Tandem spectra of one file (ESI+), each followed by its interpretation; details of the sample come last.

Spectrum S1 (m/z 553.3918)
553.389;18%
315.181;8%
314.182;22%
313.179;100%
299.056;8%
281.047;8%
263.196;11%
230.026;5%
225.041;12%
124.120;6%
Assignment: [M+Na]+ of C33H54O5; a weak lead is vitamin e succinate, Cc1c(C)c2c(c(C)c1OC(=O)CCC(=O)O)CCC(C)(CCCC(C)CCCC(C)CCCC(C)C)O2 or something close to it. This scan alone may not settle the call. tR 7.3 min.
Annotated peaks: 263.196: C15H28NaO2+ | 553.389: precursor
Structure candidates for C33H54O5 [M+Na]+, most likely first: vitamin e succinate, Cc1c(C)c2c(c(C)c1OC(=O)CCC(=O)O)CCC(C)(CCCC(C)CCCC(C)CCCC(C)C)O2 (53%) | something else (47%)

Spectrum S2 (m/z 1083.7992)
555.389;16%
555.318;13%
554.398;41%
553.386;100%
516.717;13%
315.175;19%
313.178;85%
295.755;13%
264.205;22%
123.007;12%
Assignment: Best ion formula, uncertain: C60H116NaO10S2+. This ion alone may not settle the call. Some main peaks are unassigned, so the spectrum may be mixed. tR 7.3 min.

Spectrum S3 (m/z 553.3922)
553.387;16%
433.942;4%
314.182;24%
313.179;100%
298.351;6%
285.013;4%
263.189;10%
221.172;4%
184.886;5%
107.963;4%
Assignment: [M+Na]+ of C33H54O5; a weak lead is vitamin e succinate, Cc1c(C)c2c(c(C)c1OC(=O)CCC(=O)O)CCC(C)(CCCC(C)CCCC(C)CCCC(C)C)O2 or something close to it. This scan alone may not settle the call. tR 7.2 min.
Annotated peaks: 221.172: C11H25O4+ | 553.387: precursor
Structure candidates for C33H54O5 [M+Na]+, most likely first: vitamin e succinate, Cc1c(C)c2c(c(C)c1OC(=O)CCC(=O)O)CCC(C)(CCCC(C)CCCC(C)CCCC(C)C)O2 (52%) | something else (48%)

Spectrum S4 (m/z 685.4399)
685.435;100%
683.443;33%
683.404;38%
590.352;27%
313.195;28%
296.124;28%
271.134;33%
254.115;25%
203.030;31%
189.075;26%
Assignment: Ion formula C42H63NaO4P+; adduct and structure open. This ion alone may not settle the call. tR 7.2 min.

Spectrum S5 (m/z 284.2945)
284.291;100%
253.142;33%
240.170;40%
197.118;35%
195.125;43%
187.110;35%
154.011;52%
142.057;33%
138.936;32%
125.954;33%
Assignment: Best ion formula, uncertain: C18H38NO+. Some main peaks are unassigned, so the spectrum may be mixed. tR 7.6 min.

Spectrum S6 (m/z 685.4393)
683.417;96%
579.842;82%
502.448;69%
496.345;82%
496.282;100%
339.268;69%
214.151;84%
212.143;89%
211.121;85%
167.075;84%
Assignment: Ion formula C42H63NaO4P+; adduct and structure open. This ion alone may not settle the call. tR 7.4 min.

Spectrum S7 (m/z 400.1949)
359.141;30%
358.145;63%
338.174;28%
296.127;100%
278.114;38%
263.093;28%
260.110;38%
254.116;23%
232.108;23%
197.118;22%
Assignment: [M+H]+ of C23H29NO3S, probably CCCOC(=O)c1c(-c2ccccc2)nc(CC)c(C(=O)SCC)c1CCC. Class: Pyridines and derivatives. tR 7.5 min.
Annotated peaks: 197.118: C11H17O3+ | 254.116: C16H16NO2+ | 260.110: C15H18NOS+ | 278.114: C18H16NO2+ | 296.127: C18H18NO3+ | 358.145: C20H24NO3S+ (loss of C3H6)
Structure candidates for C23H29NO3S [M+H]+, most likely first: CCCOC(=O)c1c(-c2ccccc2)nc(CC)c(C(=O)SCC)c1CCC (79%) | something else (21%)

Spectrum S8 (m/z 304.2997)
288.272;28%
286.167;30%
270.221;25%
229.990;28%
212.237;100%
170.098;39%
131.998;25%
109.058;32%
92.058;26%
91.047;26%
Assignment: [M]+ of C21H38N; a weak lead is Benzododecinium, CCCCCCCCCCCC[N+](C)(C)Cc1ccccc1 or something close to it. Some main peaks are unassigned, so the spectrum may be mixed. tR 7.4 min.

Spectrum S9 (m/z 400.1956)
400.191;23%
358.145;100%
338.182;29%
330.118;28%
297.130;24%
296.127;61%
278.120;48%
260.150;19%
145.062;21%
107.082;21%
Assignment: [M+H]+ of C23H29NO3S, probably CCCOC(=O)c1c(-c2ccccc2)nc(CC)c(C(=O)SCC)c1CCC. tR 7.5 min.
Annotated peaks: 278.120: C15H20NO2S+ | 330.118: C18H20NO3S+ (loss of C5H10) | 358.145: C20H24NO3S+ (loss of C3H6) | 400.191: precursor
Structure candidates for C23H29NO3S [M+H]+, most likely first: CCCOC(=O)c1c(-c2ccccc2)nc(CC)c(C(=O)SCC)c1CCC (83%) | something else (17%)

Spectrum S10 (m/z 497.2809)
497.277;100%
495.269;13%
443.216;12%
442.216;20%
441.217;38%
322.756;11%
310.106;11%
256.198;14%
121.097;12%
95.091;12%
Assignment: Best ion formula, uncertain: C28H43NaO4P+. This ion alone may not settle the call. tR 7.6 min.

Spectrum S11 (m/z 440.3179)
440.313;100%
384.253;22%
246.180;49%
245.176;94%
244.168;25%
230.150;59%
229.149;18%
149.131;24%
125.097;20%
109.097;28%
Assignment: Best ion formula, uncertain: C28H42NO3+. This scan alone may not settle the call. Some main peaks are unassigned, so the spectrum may be mixed. tR 7.3 min.

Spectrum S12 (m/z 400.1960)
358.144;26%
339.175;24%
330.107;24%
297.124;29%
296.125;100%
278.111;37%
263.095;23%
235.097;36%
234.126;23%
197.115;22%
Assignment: [M+H]+ of C23H29NO3S, probably CCCOC(=O)c1c(-c2ccccc2)nc(CC)c(C(=O)SCC)c1CCC. tR 7.4 min.
Annotated peaks: 197.115: C11H17O3+ | 234.126: C17H16N+ | 296.125: C18H18NO3+ | 339.175: C22H27OS+ (loss of CH3NO2) | 358.144: C20H24NO3S+ (loss of C3H6)
Structure candidates for C23H29NO3S [M+H]+, most likely first: CCCOC(=O)c1c(-c2ccccc2)nc(CC)c(C(=O)SCC)c1CCC (83%) | something else (17%)

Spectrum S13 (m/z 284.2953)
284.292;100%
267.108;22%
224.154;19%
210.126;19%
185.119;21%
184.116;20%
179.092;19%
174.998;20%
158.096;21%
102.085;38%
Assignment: Best ion formula, uncertain: C18H38NO+. Some main peaks are unassigned, so the spectrum may be mixed. tR 7.6 min.

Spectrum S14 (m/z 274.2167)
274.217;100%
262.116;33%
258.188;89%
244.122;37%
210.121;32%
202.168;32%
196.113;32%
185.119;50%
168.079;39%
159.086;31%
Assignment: Ion formula C18H28NO+; adduct and structure open. This scan alone may not settle the call. Some main peaks are unassigned, so the spectrum may be mixed. tR 7.1 min.

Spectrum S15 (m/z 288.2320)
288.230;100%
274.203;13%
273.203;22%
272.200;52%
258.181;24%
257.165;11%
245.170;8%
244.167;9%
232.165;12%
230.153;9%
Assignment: Best ion formula, uncertain: C19H30NO+. tR 7.3 min.

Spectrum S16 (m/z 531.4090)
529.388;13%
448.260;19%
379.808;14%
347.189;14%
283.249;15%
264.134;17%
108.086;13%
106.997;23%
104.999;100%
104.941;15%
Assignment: Best ion formula, uncertain: C30H59O5S+. This scan alone may not settle the call. tR 7.3 min.

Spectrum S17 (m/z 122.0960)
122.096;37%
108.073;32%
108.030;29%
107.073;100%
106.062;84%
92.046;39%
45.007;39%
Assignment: Ion formula C8H12N+; adduct and structure open. This scan alone may not settle the call. Some main peaks are unassigned, so the spectrum may be mixed. tR 7.5 min.

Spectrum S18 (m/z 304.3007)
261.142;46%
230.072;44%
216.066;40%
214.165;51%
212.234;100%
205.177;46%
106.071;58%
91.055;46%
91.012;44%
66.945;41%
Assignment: Best ion formula, uncertain: C21H38N+. Some main peaks are unassigned, so the spectrum may be mixed. tR 7.4 min.

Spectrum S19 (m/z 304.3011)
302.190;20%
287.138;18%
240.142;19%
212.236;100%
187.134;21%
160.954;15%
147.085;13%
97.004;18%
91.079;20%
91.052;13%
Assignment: Ion formula C21H38N+; adduct and structure open. Some main peaks are unassigned, so the spectrum may be mixed. tR 7.2 min.

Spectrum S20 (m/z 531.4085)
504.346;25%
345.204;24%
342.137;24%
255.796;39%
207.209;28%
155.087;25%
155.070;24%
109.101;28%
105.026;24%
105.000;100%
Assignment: Best ion formula, uncertain: C30H59O5S+. This scan alone may not settle the call. Some main peaks are unassigned, so the spectrum may be mixed. tR 7.1 min.

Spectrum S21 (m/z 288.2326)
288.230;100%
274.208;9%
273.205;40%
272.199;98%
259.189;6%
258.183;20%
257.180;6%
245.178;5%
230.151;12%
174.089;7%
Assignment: C19H30NO+; most likely C19H29NO as [M+H]+. No structure assigned. tR 7.4 min.
Annotated peaks: 174.089: C11H12NO+ | 230.151: C15H20NO+ (loss of C4H10) | 258.183: C17H24NO+ (loss of C2H6) | 272.199: C18H26NO+ (loss of CH4) | 288.230: precursor
Structure candidates for C19H29NO [M+H]+, most likely first: CC(C)(C)c1cc(C(C)(C)C)c2oc(C(C)(C)C)nc2c1 (in silico) (9%) | CC(C)(C)c1cc2c(c(C(C)(C)C)n1)OCC21CCCC1 (4%) | something else (87%)

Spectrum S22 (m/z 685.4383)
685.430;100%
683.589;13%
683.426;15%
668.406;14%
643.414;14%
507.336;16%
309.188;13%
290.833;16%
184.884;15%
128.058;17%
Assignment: Ion formula C42H63NaO4P+; adduct and structure open. This ion alone may not settle the call. tR 7.3 min.

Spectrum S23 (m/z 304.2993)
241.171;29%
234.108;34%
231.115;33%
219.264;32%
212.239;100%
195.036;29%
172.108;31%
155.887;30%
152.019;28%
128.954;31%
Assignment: Best ion formula, uncertain: C21H38N+. Some main peaks are unassigned, so the spectrum may be mixed. tR 7.5 min.

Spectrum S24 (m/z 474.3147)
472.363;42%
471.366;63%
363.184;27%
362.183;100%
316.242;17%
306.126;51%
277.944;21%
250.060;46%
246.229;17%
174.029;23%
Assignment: Best ion formula, uncertain: C28H45NO3P+. This scan alone may not settle the call. Some main peaks are unassigned, so the spectrum may be mixed. tR 7.4 min.

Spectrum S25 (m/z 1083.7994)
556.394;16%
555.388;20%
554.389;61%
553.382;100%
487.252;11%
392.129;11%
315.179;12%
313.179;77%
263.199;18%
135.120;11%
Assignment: Best ion formula, uncertain: C60H116NaO10S2+. This ion alone may not settle the call. Some main peaks are unassigned, so the spectrum may be mixed. tR 7.3 min.

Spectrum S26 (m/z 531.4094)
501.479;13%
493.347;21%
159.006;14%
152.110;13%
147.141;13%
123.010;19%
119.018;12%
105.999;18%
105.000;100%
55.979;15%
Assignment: C30H59O5S+; most likely C30H58O5S as [M+H]+. No structure assigned. Some main peaks are unassigned, so the spectrum may be mixed. tR 7.2 min.

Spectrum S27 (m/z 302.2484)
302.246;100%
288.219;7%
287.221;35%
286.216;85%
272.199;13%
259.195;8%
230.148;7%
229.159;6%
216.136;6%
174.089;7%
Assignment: Best ion formula, uncertain: C20H32NO+. tR 7.6 min.
Annotated peaks: 174.089: C11H12NO+ | 216.136: C14H18NO+ (loss of C6H14) | 229.159: C16H21O+ (loss of C4H11N) | 272.199: C18H26NO+ (loss of C2H6) | 286.216: C19H28NO+ (loss of CH4) | 302.246: precursor

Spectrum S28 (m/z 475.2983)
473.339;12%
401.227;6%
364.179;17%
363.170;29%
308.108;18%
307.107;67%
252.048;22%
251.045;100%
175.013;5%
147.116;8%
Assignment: Tentatively bis(2,4-ditert-butylphenyl) hydrogen phosphate, CC(C)(C)c1ccc(OP(=O)(O)Oc2ccc(C(C)(C)C)cc2C(C)(C)C)c(C(C)(C)C)c1 (C28H43O4P, [M+H]+). Class: Organic phosphoric acids and derivatives. tR 7.6 min.
Annotated peaks: 147.116: C11H15+ | 251.045: C12H12O4P+ | 307.107: C16H20O4P+ | 363.170: C20H28O4P+ | 401.227: C24H34O3P+ (loss of C4H10O)
Structure candidates for C28H43O4P [M+H]+, most likely first: bis(2,4-ditert-butylphenyl) hydrogen phosphate, CC(C)(C)c1ccc(OP(=O)(O)Oc2ccc(C(C)(C)C)cc2C(C)(C)C)c(C(C)(C)C)c1 (64%) | something else (36%)

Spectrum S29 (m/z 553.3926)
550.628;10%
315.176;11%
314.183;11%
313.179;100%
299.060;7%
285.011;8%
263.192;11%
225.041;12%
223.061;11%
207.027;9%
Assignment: [M+Na]+ of C33H54O5; a weak lead is vitamin e succinate, Cc1c(C)c2c(c(C)c1OC(=O)CCC(=O)O)CCC(C)(CCCC(C)CCCC(C)CCCC(C)C)O2 or something close to it. This scan alone may not settle the call. tR 7.3 min.
Annotated peaks: 223.061: C11H11O5+
Structure candidates for C33H54O5 [M+Na]+, most likely first: vitamin e succinate, Cc1c(C)c2c(c(C)c1OC(=O)CCC(=O)O)CCC(C)(CCCC(C)CCCC(C)CCCC(C)C)O2 (52%) | something else (48%)

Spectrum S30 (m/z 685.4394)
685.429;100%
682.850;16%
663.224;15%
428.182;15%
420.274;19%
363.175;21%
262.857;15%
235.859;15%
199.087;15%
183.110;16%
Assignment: Best ion formula, uncertain: C42H63NaO4P+. This ion alone may not settle the call. tR 7.4 min.

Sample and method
Acquired on: maXis
Preparation in this study: Stock compounds (10 mM DMSO) pooled per row into methanol, diluted to 10 µM; Kinetex C18 column, 7 min water-acetonitrile gradient with 0.1% formic acid; Bruker maXis qTOF, positive ESI, data-dependent MS/MS.
Extract: methanol
Run type: standard
Dose: 10 µM
Study: NIH Pharmacologically Active Library
Repository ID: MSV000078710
